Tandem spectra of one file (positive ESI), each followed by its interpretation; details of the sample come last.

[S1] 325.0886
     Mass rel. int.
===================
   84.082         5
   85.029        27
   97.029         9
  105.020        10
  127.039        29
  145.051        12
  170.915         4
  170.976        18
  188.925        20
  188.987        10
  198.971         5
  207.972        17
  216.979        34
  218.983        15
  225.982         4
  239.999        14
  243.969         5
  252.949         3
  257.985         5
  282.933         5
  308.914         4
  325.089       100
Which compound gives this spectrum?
Small ions: 145.051 C7H5N4+, 127.039 C6H7O3+, 97.029 C5H5O2+, 85.029 C4H5O2+. No formula scored well. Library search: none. Observed at 35 s.

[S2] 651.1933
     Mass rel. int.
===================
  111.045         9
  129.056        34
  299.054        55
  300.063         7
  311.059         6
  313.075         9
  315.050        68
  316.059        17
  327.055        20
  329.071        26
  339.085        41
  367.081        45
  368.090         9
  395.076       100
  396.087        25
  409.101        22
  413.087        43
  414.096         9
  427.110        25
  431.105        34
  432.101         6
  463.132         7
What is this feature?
Ion C30H35O16+, likely [M+H]+ of C30H34O16; structure open. Observed at 201 s.

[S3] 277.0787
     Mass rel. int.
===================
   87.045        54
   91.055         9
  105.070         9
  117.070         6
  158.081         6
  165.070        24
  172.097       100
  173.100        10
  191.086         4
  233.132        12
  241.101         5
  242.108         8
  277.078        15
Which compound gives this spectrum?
Small ions: 91.055 C7H7+, 87.045 C4H7O2+. No formula scored well. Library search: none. Observed at 240 s.

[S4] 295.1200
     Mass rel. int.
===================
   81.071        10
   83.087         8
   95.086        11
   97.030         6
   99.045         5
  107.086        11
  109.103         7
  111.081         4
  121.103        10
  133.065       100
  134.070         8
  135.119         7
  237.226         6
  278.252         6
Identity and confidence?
Small ions: 107.086 C8H11+, 95.086 C7H11+, 81.071 C6H9+. Formula candidates: C14H20N2O3P+ 0.11. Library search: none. Observed at 293 s.

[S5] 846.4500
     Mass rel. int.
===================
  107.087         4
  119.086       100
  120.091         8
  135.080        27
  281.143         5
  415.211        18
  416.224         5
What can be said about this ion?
Small ions: 135.080 C9H11O+, 119.086 C9H11+. No formula scored well. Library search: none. Observed at 295 s.

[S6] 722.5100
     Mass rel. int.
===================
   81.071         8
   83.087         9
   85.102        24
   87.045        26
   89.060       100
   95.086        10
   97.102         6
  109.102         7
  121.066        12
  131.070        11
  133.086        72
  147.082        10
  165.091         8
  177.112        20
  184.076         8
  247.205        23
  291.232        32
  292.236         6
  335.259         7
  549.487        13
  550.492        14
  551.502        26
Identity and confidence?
Small ions: 133.086 C6H13O3+, 131.070 C6H11O3+, 109.102 C8H13+, 97.102 C7H13+, 95.086 C7H11+, 89.060 C4H9O2+, 87.045 C4H7O2+, 85.102 C6H13+. Commonly read as 133.086 (polyethylene glycol unit), 89.060 (polyethylene glycol unit), though other structures fit. No formula scored well. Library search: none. Observed at 325 s.

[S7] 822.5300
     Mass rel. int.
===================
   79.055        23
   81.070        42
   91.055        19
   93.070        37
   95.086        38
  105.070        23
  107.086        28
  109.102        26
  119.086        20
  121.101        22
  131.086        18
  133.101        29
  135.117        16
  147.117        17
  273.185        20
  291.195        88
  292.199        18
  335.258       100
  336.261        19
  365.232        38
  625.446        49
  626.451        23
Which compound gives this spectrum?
Small ions: 147.117 C11H15+, 135.117 C10H15+, 133.101 C10H13+, 131.086 C10H11+, 121.101 C9H13+, 119.086 C9H11+, 109.102 C8H13+, 107.086 C8H11+, 105.070 C8H9+, 95.086 C7H11+, 93.070 C7H9+, 91.055 C7H7+, 81.070 C6H9+, 79.055 C6H7+. Commonly read as 91.055 (benzyl or tropylium), though other structures fit. No formula scored well. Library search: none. Observed at 346 s.

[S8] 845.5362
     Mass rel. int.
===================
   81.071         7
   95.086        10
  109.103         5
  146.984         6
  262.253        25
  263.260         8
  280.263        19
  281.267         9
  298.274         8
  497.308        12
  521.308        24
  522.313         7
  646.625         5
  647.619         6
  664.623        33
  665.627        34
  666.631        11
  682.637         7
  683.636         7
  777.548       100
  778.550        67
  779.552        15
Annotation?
Small ions: 95.086 C7H11+, 81.071 C6H9+. No formula scored well. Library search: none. Observed at 436 s.

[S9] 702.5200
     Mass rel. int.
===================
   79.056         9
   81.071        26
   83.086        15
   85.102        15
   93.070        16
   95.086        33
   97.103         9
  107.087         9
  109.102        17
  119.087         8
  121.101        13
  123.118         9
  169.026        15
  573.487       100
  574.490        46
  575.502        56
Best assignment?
Small ions: 121.101 C9H13+, 109.102 C8H13+, 95.086 C7H11+, 93.070 C7H9+, 83.086 C6H11+, 81.071 C6H9+. No formula scored well. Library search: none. Observed at 447 s.

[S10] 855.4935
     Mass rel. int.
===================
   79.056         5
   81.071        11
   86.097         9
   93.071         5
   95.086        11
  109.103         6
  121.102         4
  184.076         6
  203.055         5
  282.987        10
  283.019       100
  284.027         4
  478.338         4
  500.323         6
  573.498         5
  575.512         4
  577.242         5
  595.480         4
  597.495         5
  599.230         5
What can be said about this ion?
Small ions: 95.086 C7H11+, 86.097 C5H12N+, 81.071 C6H9+. No formula scored well. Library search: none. Observed at 468 s.

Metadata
Source: Zea mays
MS platform: Q-Exactive
Study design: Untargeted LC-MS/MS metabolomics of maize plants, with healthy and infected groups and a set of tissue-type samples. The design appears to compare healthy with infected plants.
Method: Q-Exactive LC-MS/MS
Health: infected
Project: 3D-Maize I
Accession: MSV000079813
